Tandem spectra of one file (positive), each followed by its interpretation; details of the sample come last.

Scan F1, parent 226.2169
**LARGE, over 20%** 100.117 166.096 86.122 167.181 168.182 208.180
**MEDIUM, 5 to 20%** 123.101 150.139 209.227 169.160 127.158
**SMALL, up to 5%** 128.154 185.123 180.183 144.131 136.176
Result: Tentative composition C14H28NO+. This scan alone may not settle the call. Some main peaks are unassigned, so the spectrum may be mixed. RT = 30.6 min

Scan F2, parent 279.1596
**LARGE, over 20%** 149.024 [C8H5O3+ (loss of C8H18O)]
Result: Ion C16H23O4+, likely [M+H]+ of C16H22O4; structure open. Estimated probability 0.77. RT = 30.7 min.
Possible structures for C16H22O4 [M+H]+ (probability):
Dibutyl phthalate, CCCCOC(=O)c1ccccc1C(=O)OCCCC: 0.27
Diisobutyl phthalate, CC(C)COC(=O)c1ccccc1C(=O)OCC(C)C: 0.08
Octyl hydrogen phthalate, CCCCCCCCOC(=O)c1ccccc1C(=O)O: 0.06
other: 0.59

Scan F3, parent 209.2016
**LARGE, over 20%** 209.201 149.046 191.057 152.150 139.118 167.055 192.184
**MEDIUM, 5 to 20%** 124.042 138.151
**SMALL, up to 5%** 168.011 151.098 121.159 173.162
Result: Likely siloxane background ion. This scan alone may not settle the call. Estimated probability 0.93. RT = 30.8 min

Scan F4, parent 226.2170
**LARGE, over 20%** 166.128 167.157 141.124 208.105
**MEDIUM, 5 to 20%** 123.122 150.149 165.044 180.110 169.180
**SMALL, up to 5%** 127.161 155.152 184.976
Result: Tentative composition C14H28NO+. This scan alone may not settle the call. Some main peaks are unassigned, so the spectrum may be mixed. RT = 30.8 min

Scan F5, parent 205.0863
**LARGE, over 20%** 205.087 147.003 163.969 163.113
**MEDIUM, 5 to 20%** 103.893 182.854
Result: Tentative composition C12H13O3+. RT = 30.8 min

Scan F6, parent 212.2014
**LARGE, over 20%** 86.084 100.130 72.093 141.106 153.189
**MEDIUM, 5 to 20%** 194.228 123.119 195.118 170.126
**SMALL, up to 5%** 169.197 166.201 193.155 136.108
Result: Tentative composition C13H26NO+. This scan alone may not settle the call. Some main peaks are unassigned, so the spectrum may be mixed. RT = 30.8 min

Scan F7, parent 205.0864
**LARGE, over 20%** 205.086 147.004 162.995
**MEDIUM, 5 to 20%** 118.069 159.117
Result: Tentative composition C12H13O3+. This scan alone may not settle the call. RT = 31.0 min

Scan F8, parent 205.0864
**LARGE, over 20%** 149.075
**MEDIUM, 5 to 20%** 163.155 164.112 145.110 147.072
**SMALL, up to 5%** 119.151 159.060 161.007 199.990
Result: Tentative composition C12H13O3+. This scan alone may not settle the call. Some main peaks are unassigned, so the spectrum may be mixed. RT = 31.0 min

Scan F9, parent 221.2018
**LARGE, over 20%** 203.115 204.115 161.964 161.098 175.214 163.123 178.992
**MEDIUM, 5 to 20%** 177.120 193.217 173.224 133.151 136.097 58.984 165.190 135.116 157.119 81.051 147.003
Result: Low-mass fragments fit 163.123 C10H15N2+. No formula scored well. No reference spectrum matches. RT = 31.0 min

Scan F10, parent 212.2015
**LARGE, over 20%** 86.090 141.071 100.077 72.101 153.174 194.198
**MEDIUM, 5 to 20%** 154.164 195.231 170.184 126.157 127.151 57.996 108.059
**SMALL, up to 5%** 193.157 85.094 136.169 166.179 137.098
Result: Tentative composition C13H26NO+. This scan alone may not settle the call. Some main peaks are unassigned, so the spectrum may be mixed. RT = 31.0 min

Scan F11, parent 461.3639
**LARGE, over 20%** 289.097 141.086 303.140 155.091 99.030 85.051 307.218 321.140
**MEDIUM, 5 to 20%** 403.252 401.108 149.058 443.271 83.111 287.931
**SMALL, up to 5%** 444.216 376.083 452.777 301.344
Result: Tentative composition C29H49O4+. Another ion of the same compound would help confirm this. Some main peaks are unassigned, so the spectrum may be mixed. RT = 31.1 min

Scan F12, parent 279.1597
**LARGE, over 20%** 149.024 [C8H5O3+ (loss of C8H18O)]
Result: Ion C16H23O4+, likely [M+H]+ of C16H22O4; structure open. Likely class: Benzene and substituted derivatives. Estimated probability 0.77. RT = 31.1 min.
Possible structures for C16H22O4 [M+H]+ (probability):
Dibutyl phthalate, CCCCOC(=O)c1ccccc1C(=O)OCCCC: 0.27
Diisobutyl phthalate, CC(C)COC(=O)c1ccccc1C(=O)OCC(C)C: 0.07
Octyl hydrogen phthalate, CCCCCCCCOC(=O)c1ccccc1C(=O)O: 0.07
other: 0.59

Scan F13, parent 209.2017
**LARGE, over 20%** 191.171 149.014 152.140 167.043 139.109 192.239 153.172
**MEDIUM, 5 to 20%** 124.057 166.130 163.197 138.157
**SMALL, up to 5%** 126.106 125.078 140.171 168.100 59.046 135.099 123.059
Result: Likely siloxane background ion. This scan alone may not settle the call. Estimated probability 0.93. RT = 31.1 min

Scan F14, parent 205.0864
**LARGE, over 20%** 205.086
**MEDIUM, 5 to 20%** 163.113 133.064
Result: Tentative composition C12H13O3+. This scan alone may not settle the call. RT = 31.2 min

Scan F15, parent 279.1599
**LARGE, over 20%** 149.024 [C8H5O3+ (loss of C8H18O)]
**SMALL, up to 5%** 279.157 [C16H23O4+ (precursor)]
Result: Ion C16H23O4+, likely [M+H]+ of C16H22O4; structure open. Likely class: Benzene and substituted derivatives. Estimated probability 0.86. RT = 31.3 min.
Possible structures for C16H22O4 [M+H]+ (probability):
Dibutyl phthalate, CCCCOC(=O)c1ccccc1C(=O)OCCCC: 0.29
Octyl hydrogen phthalate, CCCCCCCCOC(=O)c1ccccc1C(=O)O: 0.05
Diisobutyl phthalate, CC(C)COC(=O)c1ccccc1C(=O)OCC(C)C: 0.04
other: 0.62

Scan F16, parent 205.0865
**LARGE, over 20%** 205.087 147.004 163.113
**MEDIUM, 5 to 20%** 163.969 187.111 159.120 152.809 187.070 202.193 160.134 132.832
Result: Tentative composition C12H13O3+. This scan alone may not settle the call. RT = 31.3 min

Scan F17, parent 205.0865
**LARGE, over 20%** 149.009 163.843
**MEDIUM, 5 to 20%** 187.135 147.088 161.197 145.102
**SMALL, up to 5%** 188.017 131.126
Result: Tentative composition C12H13O3+. This scan alone may not settle the call. Some main peaks are unassigned, so the spectrum may be mixed. RT = 31.3 min

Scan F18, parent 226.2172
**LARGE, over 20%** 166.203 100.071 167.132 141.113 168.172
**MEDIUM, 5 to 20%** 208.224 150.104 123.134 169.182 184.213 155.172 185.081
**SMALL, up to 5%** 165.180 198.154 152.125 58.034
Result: Tentative composition C14H28NO+. This scan alone may not settle the call. Some main peaks are unassigned, so the spectrum may be mixed. RT = 31.4 min

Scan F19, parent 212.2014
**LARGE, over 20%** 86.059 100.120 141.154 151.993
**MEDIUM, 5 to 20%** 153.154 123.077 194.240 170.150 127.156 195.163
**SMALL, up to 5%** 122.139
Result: Tentative composition C13H26NO+. This scan alone may not settle the call. RT = 31.4 min

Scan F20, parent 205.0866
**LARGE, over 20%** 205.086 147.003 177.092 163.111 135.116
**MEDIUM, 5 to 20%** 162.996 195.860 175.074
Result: Ion formula C12H13O3+; adduct and structure open. This scan alone may not settle the call. RT = 31.5 min

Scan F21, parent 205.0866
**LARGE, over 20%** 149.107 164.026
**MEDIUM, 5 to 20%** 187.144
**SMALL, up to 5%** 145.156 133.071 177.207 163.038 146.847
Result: Ion formula C12H13O3+; adduct and structure open. This scan alone may not settle the call. Some main peaks are unassigned, so the spectrum may be mixed. RT = 31.5 min

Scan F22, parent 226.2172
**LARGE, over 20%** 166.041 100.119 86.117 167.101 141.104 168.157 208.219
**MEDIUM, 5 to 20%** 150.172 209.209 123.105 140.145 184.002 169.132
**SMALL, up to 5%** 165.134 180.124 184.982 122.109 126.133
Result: Tentative composition C14H28NO+. This scan alone may not settle the call. Some main peaks are unassigned, so the spectrum may be mixed. RT = 31.6 min

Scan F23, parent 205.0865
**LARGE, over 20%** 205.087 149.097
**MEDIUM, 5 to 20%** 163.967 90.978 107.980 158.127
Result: Tentative composition C12H13O3+. RT = 31.7 min

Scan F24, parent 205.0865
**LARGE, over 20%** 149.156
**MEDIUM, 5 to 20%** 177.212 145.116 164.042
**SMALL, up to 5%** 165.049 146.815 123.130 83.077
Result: Tentative composition C12H13O3+. This scan alone may not settle the call. Some main peaks are unassigned, so the spectrum may be mixed. RT = 31.7 min

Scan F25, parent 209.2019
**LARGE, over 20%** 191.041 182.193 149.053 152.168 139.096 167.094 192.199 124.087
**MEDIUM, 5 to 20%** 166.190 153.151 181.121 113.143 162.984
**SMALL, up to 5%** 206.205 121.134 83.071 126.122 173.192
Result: Tentative composition C13H25N2+. This scan alone may not settle the call. Some main peaks are unassigned, so the spectrum may be mixed. RT = 31.9 min

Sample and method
Acquired on: LTQ Velos ETD
Sample: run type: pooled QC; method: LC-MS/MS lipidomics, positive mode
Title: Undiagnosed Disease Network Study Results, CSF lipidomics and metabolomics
